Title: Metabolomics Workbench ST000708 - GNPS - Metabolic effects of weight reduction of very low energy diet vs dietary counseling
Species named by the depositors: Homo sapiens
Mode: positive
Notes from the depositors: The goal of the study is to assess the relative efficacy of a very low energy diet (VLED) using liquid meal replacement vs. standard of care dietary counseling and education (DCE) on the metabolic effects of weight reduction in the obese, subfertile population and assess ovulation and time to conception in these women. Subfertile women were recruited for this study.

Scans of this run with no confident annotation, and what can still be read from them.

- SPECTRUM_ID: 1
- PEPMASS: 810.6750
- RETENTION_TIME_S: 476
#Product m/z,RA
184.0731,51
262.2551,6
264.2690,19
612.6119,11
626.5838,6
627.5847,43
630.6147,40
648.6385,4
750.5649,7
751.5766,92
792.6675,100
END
Precursor loses H2O to 792.6675, C6H12O6 to 630.6147.

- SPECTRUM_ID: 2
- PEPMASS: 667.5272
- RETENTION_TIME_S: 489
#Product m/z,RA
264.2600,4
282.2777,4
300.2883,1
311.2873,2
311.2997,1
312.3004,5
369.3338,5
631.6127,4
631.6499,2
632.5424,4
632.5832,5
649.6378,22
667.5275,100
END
Ion formula C41H72NaO5+; adduct and structure open. This ion alone may not settle the call.

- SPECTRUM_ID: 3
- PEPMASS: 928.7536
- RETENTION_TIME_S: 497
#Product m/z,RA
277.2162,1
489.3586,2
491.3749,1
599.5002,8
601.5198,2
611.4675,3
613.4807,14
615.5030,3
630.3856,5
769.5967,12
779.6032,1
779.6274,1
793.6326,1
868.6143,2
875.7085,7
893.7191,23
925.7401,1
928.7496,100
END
Precursor loses H2O + NH3 to 893.7191. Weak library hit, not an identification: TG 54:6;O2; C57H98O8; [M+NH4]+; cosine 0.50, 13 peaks.

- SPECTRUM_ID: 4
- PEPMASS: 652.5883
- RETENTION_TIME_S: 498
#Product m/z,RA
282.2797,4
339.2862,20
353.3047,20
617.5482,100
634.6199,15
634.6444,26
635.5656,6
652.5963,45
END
C40H78NO5+; most likely C40H74O5 as [M+NH4]+. No structure assigned. Likely class: Glycerolipids. This scan alone may not settle the call.
Annotated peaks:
- m/z 617.5482 C40H73O4+ (loss of H2O + NH3)
- m/z 353.3047 C22H41O3+
- m/z 282.2797 C18H36NO+

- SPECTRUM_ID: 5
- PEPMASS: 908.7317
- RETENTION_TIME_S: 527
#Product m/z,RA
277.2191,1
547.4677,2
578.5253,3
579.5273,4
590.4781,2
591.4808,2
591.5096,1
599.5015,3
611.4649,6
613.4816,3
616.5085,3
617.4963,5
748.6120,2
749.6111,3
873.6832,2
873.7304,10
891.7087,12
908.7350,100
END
Tentative composition C57H98NO7+.
Annotated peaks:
- m/z 908.7350 precursor
- m/z 891.7087 C57H95O7+ (loss of NH3)
- m/z 749.6111 C49H81O5+
- m/z 748.6120 C45H82NO7+
- m/z 617.4963 C42H65O3+
- m/z 616.5085 C42H66NO2+
- m/z 613.4816 C39H65O5+
- m/z 611.4649 C39H63O5+
- m/z 599.5015 C39H67O4+
- m/z 591.5096 C41H67O2+
- m/z 591.4808 C40H63O3+
- m/z 590.4781 C36H64NO5+

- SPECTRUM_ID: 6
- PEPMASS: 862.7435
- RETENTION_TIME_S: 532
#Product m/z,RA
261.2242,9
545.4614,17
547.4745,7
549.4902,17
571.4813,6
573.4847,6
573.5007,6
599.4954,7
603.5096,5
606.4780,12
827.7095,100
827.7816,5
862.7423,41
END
C53H100NO7+; most likely C53H96O7 as [M+NH4]+. No structure assigned.
Annotated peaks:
- m/z 862.7423 precursor
- m/z 827.7095 C53H95O6+ (loss of H2O + NH3)
- m/z 573.4847 C37H65O4+
- m/z 549.4902 C35H65O4+
- m/z 547.4745 C35H63O4+

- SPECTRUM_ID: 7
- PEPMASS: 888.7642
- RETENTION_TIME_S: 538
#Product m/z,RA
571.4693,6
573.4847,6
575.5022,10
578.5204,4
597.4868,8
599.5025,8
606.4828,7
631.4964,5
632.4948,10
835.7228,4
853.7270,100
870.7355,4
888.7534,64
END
C55H102NO7+; most likely C55H98O7 as [M+NH4]+. No structure assigned. Likely class: Glycerolipids.
Annotated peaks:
- m/z 853.7270 C55H97O6+ (loss of H2O + NH3)
- m/z 835.7228 C55H95O5+ (loss of 2 H2O + NH3)
- m/z 631.4964 C39H67O6+
- m/z 599.5025 C39H67O4+
- m/z 575.5022 C37H67O4+
- m/z 573.4847 C37H65O4+
- m/z 571.4693 C37H63O4+

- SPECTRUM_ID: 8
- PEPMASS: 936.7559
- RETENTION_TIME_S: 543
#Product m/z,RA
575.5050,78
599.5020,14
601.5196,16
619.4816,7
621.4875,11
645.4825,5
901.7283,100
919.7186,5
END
Tentative composition C57H103NNaO7+. This ion alone may not settle the call.
Annotated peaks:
- m/z 621.4875 C39H66NaO4+

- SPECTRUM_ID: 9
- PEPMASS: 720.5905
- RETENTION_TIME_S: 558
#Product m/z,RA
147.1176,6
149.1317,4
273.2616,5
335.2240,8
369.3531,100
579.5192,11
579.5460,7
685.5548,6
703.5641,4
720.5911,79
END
C47H78NO4+; most likely C47H74O4 as [M+NH4]+. No structure assigned. Likely class: Steroids and steroid derivatives. This scan alone may not settle the call.
Structure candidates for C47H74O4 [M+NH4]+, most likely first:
- CCCCCC(O)C=CC1C(=O)C=CC1CC=CCCCC(=O)OC1CCC2(C)C(=CCC3C2CCC2(C)C(C(C)CCCC(C)C)CCC32)C1: 0.49
- something else: 0.51
Annotated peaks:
- m/z 720.5911 precursor
- m/z 703.5641 C47H75O4+ (loss of NH3)
- m/z 685.5548 C47H73O3+ (loss of H2O + NH3)
- m/z 579.5460 C41H71O+
- m/z 369.3531 C27H45+
- m/z 149.1317 C11H17+
- m/z 147.1176 C11H15+

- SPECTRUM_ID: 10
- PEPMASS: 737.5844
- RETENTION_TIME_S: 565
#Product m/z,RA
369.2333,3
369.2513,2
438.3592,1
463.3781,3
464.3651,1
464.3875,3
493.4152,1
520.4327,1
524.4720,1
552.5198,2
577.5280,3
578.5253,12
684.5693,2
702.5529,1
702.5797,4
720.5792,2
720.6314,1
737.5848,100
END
Tentative composition C49H78NaO3+. This ion alone may not settle the call.

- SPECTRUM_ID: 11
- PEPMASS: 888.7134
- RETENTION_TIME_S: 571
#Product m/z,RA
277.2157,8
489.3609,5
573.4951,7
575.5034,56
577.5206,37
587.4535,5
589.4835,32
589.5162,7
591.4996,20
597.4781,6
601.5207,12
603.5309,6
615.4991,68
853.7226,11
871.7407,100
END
Ion formula C57H94NO6+; adduct and structure open. Likely class: Glycerolipids.
Annotated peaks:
- m/z 615.4991 C39H67O5+
- m/z 603.5309 C39H71O4+
- m/z 601.5207 C39H69O4+
- m/z 591.4996 C37H67O5+
- m/z 589.5162 C38H69O4+
- m/z 589.4835 C37H65O5+
- m/z 577.5206 C37H69O4+
- m/z 575.5034 C37H67O4+
- m/z 277.2157 C18H29O2+

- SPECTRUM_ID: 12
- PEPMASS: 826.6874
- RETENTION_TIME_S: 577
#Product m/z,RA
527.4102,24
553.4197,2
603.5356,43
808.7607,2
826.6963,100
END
Tentative composition C52H92NO6+.
Annotated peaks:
- m/z 826.6963 precursor
- m/z 603.5356 C39H71O4+
- m/z 527.4102 C34H55O4+

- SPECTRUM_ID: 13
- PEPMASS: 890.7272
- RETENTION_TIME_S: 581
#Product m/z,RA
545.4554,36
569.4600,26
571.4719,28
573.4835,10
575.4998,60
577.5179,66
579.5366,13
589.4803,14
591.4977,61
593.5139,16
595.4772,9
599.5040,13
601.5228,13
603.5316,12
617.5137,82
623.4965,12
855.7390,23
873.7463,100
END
Ion formula C57H96NO6+; adduct and structure open. Likely class: Glycerolipids.
Annotated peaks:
- m/z 617.5137 C39H69O5+
- m/z 603.5316 C39H71O4+
- m/z 599.5040 C39H67O4+
- m/z 593.5139 C37H69O5+
- m/z 591.4977 C37H67O5+
- m/z 589.4803 C37H65O5+
- m/z 579.5366 C37H71O4+
- m/z 577.5179 C37H69O4+
- m/z 575.4998 C37H67O4+
- m/z 573.4835 C37H65O4+
- m/z 571.4719 C37H63O4+
- m/z 545.4554 C35H61O4+

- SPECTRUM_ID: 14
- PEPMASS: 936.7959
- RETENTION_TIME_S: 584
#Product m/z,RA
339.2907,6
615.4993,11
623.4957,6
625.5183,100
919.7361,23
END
C60H106NO6+; most likely C60H102O6 as [M+NH4]+. No structure assigned.
Annotated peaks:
- m/z 625.5183 C41H69O4+
- m/z 615.4993 C39H67O5+
- m/z 339.2907 C21H39O3+

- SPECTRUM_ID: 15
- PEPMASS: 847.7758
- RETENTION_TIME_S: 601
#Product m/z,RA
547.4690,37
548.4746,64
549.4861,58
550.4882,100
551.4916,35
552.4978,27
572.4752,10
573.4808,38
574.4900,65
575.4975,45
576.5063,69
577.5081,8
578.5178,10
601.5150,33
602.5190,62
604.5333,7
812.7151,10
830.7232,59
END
Tentative composition C54H103O6+.

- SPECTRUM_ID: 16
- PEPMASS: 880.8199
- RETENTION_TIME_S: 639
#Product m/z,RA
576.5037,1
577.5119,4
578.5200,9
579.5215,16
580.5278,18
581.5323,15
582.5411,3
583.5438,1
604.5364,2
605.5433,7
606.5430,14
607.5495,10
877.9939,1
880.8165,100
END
Tentative composition C55H108NO6+. What was isolated is the M+2 isotope of that ion.

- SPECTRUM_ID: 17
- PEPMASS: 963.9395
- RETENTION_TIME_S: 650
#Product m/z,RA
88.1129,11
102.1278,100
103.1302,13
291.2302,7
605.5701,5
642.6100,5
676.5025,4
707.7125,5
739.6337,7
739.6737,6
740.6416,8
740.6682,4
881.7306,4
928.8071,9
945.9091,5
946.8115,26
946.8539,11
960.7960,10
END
Small ions: 102.1278 C6H16N+, 88.1129 C5H14N+.

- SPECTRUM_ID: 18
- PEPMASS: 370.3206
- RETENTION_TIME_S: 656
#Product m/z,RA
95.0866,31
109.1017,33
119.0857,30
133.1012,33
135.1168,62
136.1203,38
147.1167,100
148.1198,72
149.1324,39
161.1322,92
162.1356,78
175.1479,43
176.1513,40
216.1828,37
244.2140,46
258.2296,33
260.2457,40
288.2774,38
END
Small ions: 161.1322 C12H17+, 149.1324 C11H17+, 147.1167 C11H15+, 135.1168 C10H15+, 133.1012 C10H13+, 119.0857 C9H11+, 109.1017 C8H13+, 95.0866 C7H11+.

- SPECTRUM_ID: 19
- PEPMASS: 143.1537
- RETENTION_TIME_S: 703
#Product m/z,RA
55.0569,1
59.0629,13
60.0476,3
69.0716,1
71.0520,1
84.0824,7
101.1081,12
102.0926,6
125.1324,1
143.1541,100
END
Tentative composition C8H19N2+. This spectrum alone may not be enough to confirm it.

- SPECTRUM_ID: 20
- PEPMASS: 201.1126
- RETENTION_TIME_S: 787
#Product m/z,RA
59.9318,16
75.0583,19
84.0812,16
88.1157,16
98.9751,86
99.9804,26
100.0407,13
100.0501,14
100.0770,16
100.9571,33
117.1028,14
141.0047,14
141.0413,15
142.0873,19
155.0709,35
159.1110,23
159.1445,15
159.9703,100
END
Precursor loses C2H6O to 155.0709. Small ions: 155.0709 C8H11O3+, 142.0873 C7H12NO2+, 84.0812 C5H10N+. Commonly read as 84.0812 (lysine or pipecolate immonium), though other structures fit.

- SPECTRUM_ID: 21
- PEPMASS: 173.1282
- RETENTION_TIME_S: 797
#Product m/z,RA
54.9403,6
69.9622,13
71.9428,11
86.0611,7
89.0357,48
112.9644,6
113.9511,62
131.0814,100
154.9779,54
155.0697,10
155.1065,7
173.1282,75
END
Tentative composition C8H17N2O2+.
Structure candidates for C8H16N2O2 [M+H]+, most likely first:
- N,N'-di(propan-2-yl)oxamide, CC(C)NC(=O)C(=O)NC(C)C: 0.40
- something else: 0.60
Annotated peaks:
- m/z 173.1282 precursor
- m/z 131.0814 C5H11N2O2+ (loss of C3H6)
- m/z 89.0357 C2H5N2O2+ (loss of C6H12)
- m/z 86.0611 C4H8NO+ (loss of C4H9NO)

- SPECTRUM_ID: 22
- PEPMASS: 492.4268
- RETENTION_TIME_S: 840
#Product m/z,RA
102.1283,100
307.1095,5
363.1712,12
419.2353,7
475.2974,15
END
Small ions: 102.1283 C6H16N+. Tentative formulas, best first: C27H58NO6+ (40% of fragment height).

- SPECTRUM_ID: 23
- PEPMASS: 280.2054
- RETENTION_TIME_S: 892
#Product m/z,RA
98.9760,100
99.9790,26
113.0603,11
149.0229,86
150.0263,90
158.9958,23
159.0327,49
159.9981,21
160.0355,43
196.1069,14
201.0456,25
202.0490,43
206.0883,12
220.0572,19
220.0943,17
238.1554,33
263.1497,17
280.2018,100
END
Unassigned.

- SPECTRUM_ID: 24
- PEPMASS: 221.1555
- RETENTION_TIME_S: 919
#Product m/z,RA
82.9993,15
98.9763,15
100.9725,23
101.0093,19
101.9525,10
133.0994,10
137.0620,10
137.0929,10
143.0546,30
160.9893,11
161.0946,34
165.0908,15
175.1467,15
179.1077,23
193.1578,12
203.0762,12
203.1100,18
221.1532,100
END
Tentative composition C14H21O2+. This spectrum alone may not be enough to confirm it.

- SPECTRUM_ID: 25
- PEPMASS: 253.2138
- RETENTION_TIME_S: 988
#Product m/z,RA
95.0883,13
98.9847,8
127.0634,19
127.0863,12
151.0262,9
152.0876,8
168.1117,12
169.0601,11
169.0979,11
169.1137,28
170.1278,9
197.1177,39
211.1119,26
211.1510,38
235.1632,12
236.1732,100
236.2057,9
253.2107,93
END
Unassigned.
